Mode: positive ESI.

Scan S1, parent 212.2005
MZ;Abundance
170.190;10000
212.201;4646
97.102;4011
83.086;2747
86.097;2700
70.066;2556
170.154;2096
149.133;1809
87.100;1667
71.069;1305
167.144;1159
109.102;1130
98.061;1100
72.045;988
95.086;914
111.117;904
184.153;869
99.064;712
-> C13H26NO+; most likely C13H25NO as [M+H]+. No structure assigned. Retention 69 s.
Peaks: m/z 70.066 C4H8N+; m/z 72.045 C3H6NO+; m/z 83.086 C6H11+; m/z 86.097 C5H12N+; m/z 95.086 C7H11+; m/z 97.102 C7H13+; m/z 98.061 C5H8NO+; m/z 109.102 C8H13+; m/z 111.117 C8H15+; m/z 149.133 C11H17+ (loss of C2H9NO); m/z 167.144 C11H19O+ (loss of C2H7N); m/z 170.154 C10H20NO+ (loss of C3H6); m/z 170.190 C11H24N+ (loss of C2H2O); m/z 212.201 C13H26NO+ (precursor)
Candidates for C13H25NO [M+H]+, with the chance of each: N-undec-10-enylacetamide, C=CCCCCCCCCCNC(C)=O 13%; not listed 87%

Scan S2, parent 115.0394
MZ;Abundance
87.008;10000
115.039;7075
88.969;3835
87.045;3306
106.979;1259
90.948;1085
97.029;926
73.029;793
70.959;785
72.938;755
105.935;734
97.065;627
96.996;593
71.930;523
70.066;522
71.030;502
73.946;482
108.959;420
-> Neutral losses: CO to 87.045, C2H4 to 87.008. Fragments with one fitting formula: 97.029 C5H5O2+, 87.045 C4H7O2+, 87.008 C3H3O3+. Formula: undetermined. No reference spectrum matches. Retention 69 s.

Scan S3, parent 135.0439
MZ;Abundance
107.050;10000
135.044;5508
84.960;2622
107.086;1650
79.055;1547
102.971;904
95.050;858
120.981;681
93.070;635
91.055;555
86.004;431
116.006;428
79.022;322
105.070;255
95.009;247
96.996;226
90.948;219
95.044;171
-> Tentative composition C8H7O2+. The call may need more than this one scan. Retention 75 s.
Peaks: m/z 79.055 C6H7+ (loss of C2O2); m/z 91.055 C7H7+ (loss of CO2); m/z 107.050 C7H7O+ (loss of CO); m/z 135.044 C8H7O2+ (precursor)
Candidates, with the chance of each: Mandelic acid, O=C(O)C(O)c1ccccc1 as [M+H-H2O]+ 28%; Phenoxyacetic acid, O=C(O)COc1ccccc1 as [M+H-H2O]+ 12%; 2-Coumaranone, O=C1Cc2ccccc2O1 as [M+H]+ 4%; 4-hydroxyphenylacetic acid, O=C(O)Cc1ccc(O)cc1 as [M+H-H2O]+ 3%; not listed 53%

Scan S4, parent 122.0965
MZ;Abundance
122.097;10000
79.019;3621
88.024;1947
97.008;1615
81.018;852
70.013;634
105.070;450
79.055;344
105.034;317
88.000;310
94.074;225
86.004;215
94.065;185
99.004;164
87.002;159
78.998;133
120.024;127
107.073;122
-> Tentative composition C8H12N+. The call may need more than this one scan. Retention 76 s.

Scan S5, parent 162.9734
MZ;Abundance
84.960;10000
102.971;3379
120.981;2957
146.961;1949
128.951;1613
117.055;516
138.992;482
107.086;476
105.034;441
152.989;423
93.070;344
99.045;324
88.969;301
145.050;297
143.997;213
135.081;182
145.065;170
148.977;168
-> Likely inorganic or metal-containing ion. Retention 77 s.

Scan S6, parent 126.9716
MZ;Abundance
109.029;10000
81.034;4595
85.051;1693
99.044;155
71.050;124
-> Formula: undetermined. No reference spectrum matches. Retention 77 s.

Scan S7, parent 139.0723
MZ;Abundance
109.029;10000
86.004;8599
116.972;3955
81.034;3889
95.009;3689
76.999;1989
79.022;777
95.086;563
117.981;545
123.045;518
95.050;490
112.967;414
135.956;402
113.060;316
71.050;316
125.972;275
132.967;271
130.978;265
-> Formula: undetermined. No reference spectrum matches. Retention 78 s.

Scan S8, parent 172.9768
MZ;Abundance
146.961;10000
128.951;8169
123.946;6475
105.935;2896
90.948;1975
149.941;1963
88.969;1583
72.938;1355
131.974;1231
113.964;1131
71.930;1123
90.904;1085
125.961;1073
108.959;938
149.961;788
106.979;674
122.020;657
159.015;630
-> Likely inorganic or metal-containing ion. Retention 78 s.

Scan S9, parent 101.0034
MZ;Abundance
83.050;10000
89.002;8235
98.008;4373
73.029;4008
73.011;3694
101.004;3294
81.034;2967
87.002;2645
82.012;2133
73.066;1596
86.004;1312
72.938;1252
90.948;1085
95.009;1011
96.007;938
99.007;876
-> Formula: undetermined. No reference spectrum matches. Retention 79 s.

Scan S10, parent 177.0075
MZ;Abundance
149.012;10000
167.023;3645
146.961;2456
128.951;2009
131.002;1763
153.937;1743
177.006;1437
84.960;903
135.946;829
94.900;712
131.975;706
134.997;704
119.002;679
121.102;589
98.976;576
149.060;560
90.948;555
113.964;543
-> Likely inorganic or metal-containing ion. Retention 80 s.

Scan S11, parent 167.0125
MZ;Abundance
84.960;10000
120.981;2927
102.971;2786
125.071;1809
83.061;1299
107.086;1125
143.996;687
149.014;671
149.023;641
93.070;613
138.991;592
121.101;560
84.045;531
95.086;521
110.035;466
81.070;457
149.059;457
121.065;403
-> Formula: undetermined. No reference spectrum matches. Retention 81 s.

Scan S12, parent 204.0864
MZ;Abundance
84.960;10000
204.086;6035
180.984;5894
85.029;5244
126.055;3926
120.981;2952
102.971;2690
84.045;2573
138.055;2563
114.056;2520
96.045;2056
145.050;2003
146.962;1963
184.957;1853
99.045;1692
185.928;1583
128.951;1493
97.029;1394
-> Fragments with one fitting formula: 145.050 C6H9O4+, 138.055 C7H8NO2+, 126.055 C6H8NO2+, 99.045 C5H7O2+, 97.029 C5H5O2+, 85.029 C4H5O2+. Formula: undetermined. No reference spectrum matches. Retention 88 s.

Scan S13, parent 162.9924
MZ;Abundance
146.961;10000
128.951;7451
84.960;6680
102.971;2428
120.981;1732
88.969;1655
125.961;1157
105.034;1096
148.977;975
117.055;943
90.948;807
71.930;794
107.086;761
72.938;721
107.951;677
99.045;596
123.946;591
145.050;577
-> Likely inorganic or metal-containing ion. Retention 88 s.

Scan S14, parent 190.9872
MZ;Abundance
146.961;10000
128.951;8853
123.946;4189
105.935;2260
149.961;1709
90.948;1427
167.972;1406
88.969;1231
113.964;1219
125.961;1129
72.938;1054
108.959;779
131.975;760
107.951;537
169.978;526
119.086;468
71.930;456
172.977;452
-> Likely inorganic or metal-containing ion. Retention 89 s.

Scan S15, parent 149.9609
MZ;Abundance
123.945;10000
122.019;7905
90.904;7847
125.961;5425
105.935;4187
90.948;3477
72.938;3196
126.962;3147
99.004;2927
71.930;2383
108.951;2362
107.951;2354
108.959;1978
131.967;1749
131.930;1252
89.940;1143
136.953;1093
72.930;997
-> Likely inorganic or metal-containing ion. Retention 90 s.

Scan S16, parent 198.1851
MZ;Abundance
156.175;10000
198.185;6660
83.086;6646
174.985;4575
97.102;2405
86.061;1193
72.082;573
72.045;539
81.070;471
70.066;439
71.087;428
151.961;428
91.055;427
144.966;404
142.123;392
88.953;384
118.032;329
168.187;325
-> C12H24NO+; most likely C12H23NO as [M+H]+. No structure assigned. Retention 91 s.
Peaks: m/z 70.066 C4H8N+; m/z 71.087 C5H11+; m/z 72.045 C3H6NO+; m/z 72.082 C4H10N+; m/z 81.070 C6H9+; m/z 83.086 C6H11+; m/z 86.061 C4H8NO+; m/z 91.055 C7H7+; m/z 97.102 C7H13+; m/z 156.175 C10H22N+ (loss of C2H2O); m/z 198.185 C12H24NO+ (precursor)

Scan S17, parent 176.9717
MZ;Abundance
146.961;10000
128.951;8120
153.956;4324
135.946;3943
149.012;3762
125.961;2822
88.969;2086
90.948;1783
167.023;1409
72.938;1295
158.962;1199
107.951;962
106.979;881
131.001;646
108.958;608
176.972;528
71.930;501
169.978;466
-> Likely inorganic or metal-containing ion. Retention 91 s.

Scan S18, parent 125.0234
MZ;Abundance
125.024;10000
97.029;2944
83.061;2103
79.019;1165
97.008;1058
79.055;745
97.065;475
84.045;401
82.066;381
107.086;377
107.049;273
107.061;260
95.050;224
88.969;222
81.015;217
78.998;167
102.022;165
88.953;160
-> Tentative composition C6H5O3+. Retention 91 s.

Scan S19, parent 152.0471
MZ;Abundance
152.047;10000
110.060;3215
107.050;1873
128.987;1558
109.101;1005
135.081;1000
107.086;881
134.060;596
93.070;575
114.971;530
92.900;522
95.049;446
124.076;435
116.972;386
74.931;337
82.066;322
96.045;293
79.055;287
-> Fragments with one fitting formula: 107.050 C7H7O+, 96.045 C5H6NO+, 95.049 C6H7O+, 79.055 C6H7+. Formula: undetermined. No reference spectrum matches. Retention 93 s.

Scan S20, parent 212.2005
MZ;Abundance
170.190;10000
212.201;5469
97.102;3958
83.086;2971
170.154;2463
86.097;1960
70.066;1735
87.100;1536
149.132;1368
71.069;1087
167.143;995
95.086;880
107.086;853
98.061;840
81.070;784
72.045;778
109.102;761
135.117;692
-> C13H26NO+; most likely C13H25NO as [M+H]+. No structure assigned. Retention 93 s.
Peaks: m/z 70.066 C4H8N+; m/z 72.045 C3H6NO+; m/z 81.070 C6H9+; m/z 83.086 C6H11+; m/z 86.097 C5H12N+; m/z 95.086 C7H11+; m/z 97.102 C7H13+; m/z 98.061 C5H8NO+; m/z 107.086 C8H11+; m/z 109.102 C8H13+; m/z 135.117 C10H15+ (loss of C3H11NO); m/z 149.132 C11H17+ (loss of C2H9NO); m/z 167.143 C11H19O+ (loss of C2H7N); m/z 170.154 C10H20NO+ (loss of C3H6); m/z 170.190 C11H24N+ (loss of C2H2O); m/z 212.201 C13H26NO+ (precursor)
Candidates for C13H25NO [M+H]+, with the chance of each: N-undec-10-enylacetamide, C=CCCCCCCCCCNC(C)=O 13%; not listed 87%

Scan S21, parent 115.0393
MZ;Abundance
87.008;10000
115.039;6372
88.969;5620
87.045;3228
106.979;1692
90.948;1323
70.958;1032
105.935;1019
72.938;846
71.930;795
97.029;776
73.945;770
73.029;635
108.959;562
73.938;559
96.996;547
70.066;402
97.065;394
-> Tentative composition C5H7O3+. The call may need more than this one scan. Retention 94 s.
Peaks: m/z 73.029 C3H5O2+ (loss of C2H2O); m/z 87.008 C3H3O3+ (loss of C2H4); m/z 87.045 C4H7O2+ (loss of CO); m/z 97.029 C5H5O2+ (loss of H2O); m/z 115.039 C5H7O3+ (precursor)
Candidates for C5H6O3 [M+H]+, with the chance of each: 4-hydroxy-2,3-dihydropyran-6-one, O=C1C=C(O)CCO1 7%; 2,3-dihydro-1,4-dioxepin-5-one, O=C1C=COCCO1 4%; CC1=C(O)C(=O)CO1 3%; not listed 86%

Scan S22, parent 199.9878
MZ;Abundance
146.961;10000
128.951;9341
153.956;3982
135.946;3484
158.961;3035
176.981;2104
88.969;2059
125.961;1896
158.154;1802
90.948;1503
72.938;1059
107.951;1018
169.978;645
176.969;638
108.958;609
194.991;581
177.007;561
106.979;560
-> Likely inorganic or metal-containing ion. Retention 94 s.

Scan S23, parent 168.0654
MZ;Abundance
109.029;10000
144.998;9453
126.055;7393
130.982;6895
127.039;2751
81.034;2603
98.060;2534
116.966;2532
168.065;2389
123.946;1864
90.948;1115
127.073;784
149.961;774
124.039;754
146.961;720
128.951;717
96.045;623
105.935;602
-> Tentative composition C8H10NO3+. The call may need more than this one scan. Retention 95 s.
Peaks: m/z 81.034 C5H5O+ (loss of C3H5NO2); m/z 96.045 C5H6NO+ (loss of C3H4O2); m/z 98.060 C5H8NO+ (loss of C3H2O2); m/z 109.029 C6H5O2+ (loss of C2H5NO); m/z 124.039 C6H6NO2+ (loss of C2H4O); m/z 126.055 C6H8NO2+ (loss of C2H2O); m/z 127.039 C6H7O3+ (loss of C2H3N); m/z 168.065 C8H10NO3+ (precursor)

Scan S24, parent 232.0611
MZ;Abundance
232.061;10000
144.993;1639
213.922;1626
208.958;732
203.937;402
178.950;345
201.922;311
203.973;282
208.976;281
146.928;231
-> 3[N-Morpholino]propane sulfonic acid, O=S(=O)(O)CCCN1CCOCC1 or a close isomer (C7H15NO4S, [M+Na]+). Retention 95 s.

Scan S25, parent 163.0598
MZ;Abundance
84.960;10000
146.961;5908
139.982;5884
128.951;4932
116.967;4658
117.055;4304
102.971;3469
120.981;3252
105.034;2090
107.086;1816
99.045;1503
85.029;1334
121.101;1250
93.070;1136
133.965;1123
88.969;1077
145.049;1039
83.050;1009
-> Tentative composition C6H11O5+. Much of the strong signal is not assigned to this ion. Retention 96 s.

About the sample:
Method: UHPLC Q Exactive Orbitrap
Run type: blank
Data set: Ocean Sediments
Accession: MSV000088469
